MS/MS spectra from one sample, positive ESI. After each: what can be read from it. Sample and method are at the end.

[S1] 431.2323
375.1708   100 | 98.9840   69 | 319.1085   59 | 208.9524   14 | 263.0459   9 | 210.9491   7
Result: Tentative formulas, best first: C25H36O4P+, score 0.33. Mass differences fit C4H8 to 375.1708. RT 13.2 min.

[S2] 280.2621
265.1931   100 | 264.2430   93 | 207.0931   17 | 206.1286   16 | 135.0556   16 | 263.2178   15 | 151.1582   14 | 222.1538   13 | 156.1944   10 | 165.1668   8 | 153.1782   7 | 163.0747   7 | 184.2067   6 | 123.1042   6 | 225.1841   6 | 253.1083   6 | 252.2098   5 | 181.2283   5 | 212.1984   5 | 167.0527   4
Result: Best ion formula, uncertain: C18H34NO+. Some main peaks are unassigned, so the spectrum may be mixed. RT 13.2 min.

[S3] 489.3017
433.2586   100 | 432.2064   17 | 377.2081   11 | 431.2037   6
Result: Best ion formula, uncertain: C29H44O4P+. What was isolated is the M+2 isotope of that ion. RT 13.4 min.

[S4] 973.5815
375.1706   100 C21H28O4P+ | 431.2332   35 | 319.1081   11 C17H20O4P+ | 487.2949   5
Result: Best ion formula, uncertain: C58H87O8P2+. RT 13.4 min.
Ranked candidates for C29H43O4P [2M+H]+: CC(C)(C)c1cc2c(c(C(C)(C)C)c1)OP(=O)(O)Oc1c(cc(C(C)(C)C)cc1C(C)(C)C)C2 30%; none of these 70%

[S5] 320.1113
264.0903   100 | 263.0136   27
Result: Best ion formula, uncertain: C16H18NO6+. RT 13.4 min.

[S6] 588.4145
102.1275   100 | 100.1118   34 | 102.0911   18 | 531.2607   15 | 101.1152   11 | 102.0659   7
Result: Small ions: 102.1275 C6H16N+, 102.0911 C5H12NO+, 102.0659 C3H8N3O+, 100.1118 C6H14N+. RT 13.6 min.

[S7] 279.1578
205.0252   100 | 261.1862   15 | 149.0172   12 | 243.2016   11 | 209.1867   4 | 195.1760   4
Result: Composition C16H23O4+; not identified further. A better scan would help confirm this. Some main peaks are unassigned, so the spectrum may be mixed. RT 13.7 min.

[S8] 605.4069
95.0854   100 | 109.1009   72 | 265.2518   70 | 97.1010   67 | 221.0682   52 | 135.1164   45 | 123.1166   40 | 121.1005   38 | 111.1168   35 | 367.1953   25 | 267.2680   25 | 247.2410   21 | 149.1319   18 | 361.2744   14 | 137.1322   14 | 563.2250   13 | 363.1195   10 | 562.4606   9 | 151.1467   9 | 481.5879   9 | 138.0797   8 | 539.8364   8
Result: Small ions: 149.1319 C11H17+, 137.1322 C10H17+, 135.1164 C10H15+, 123.1166 C9H15+, 121.1005 C9H13+, 111.1168 C8H15+, 109.1009 C8H13+, 97.1010 C7H13+, 95.0854 C7H11+. RT 13.7 min.

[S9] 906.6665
117.0907   100 C6H13O2+ | 115.0751   32 C6H11O2+ | 175.1326   24 C9H19O3+ | 184.0729   7 | 99.0799   5 C6H11O+ | 97.0643   4 C6H9O+ | 870.8389   4 | 214.2026   4
Result: Likely CC(O)COC(C)COC(C)COC(C)COC(C)COC(C)COC(C)COC(C)COC(C)COC(C)COC(C)COC(C)COC(C)COC(C)COC(C)CO (C45H92O16, [M+NH4]+). Class: Organooxygen compounds. RT 13.8 min.
Ranked candidates for C45H92O16 [M+NH4]+: CC(O)COC(C)COC(C)COC(C)COC(C)COC(C)COC(C)COC(C)COC(C)COC(C)COC(C)COC(C)COC(C)COC(C)COC(C)CO 74%; none of these 26%

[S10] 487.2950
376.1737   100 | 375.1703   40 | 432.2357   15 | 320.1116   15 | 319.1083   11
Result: Best ion formula, uncertain: C29H44O4P+. Some main peaks are unassigned, so the spectrum may be mixed. RT 14.2 min.

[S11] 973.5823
375.1705   100 C21H28O4P+ | 431.2331   37 | 319.1084   10 C17H20O4P+ | 487.2957   6
Result: Best ion formula, uncertain: C58H87O8P2+. RT 14.4 min.
Ranked candidates for C29H43O4P [2M+H]+: CC(C)(C)c1cc2c(c(C(C)(C)C)c1)OP(=O)(O)Oc1c(cc(C(C)(C)C)cc1C(C)(C)C)C2 30%; none of these 70%

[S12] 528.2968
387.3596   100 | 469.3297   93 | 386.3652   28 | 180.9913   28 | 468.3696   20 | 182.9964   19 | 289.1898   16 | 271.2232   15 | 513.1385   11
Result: Best ion formula, uncertain: C27H45NO7P+. What was isolated is the M+2 isotope of that ion. RT 14.5 min.

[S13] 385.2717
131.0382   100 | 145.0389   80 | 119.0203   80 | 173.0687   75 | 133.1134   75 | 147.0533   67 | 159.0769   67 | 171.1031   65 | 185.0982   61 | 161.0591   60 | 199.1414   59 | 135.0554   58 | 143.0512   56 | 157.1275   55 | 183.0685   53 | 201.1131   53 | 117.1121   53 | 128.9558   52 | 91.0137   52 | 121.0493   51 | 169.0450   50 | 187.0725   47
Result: Composition C25H37O3+; not identified further. A better scan would help confirm this. Some main peaks are unassigned, so the spectrum may be mixed. RT 14.5 min.

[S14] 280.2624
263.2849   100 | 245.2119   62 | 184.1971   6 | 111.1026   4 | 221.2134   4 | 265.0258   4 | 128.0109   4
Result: Composition C18H34NO+; not identified further. A better scan would help confirm this. Some main peaks are unassigned, so the spectrum may be mixed. RT 15.0 min.

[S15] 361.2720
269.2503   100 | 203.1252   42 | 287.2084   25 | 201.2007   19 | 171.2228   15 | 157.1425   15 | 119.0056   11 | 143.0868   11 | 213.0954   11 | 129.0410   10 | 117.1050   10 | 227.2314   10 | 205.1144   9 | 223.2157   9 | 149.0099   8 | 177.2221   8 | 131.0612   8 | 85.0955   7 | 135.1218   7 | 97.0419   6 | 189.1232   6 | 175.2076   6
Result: Composition C23H37O3+; not identified further. A better scan would help confirm this. Some main peaks are unassigned, so the spectrum may be mixed. RT 15.0 min.

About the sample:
Sample origin: Mus musculus
MS platform: LTQ Orbitrap Velos
This injection: time: 2 days; method: LC-MS/MS lipidomics, positive mode, C18 150 mm; strain: C57BL/6J; material: brain cortex; treatment: mock (PBS); extract: MPLEx chloroform/methanol, lipid phase
Project: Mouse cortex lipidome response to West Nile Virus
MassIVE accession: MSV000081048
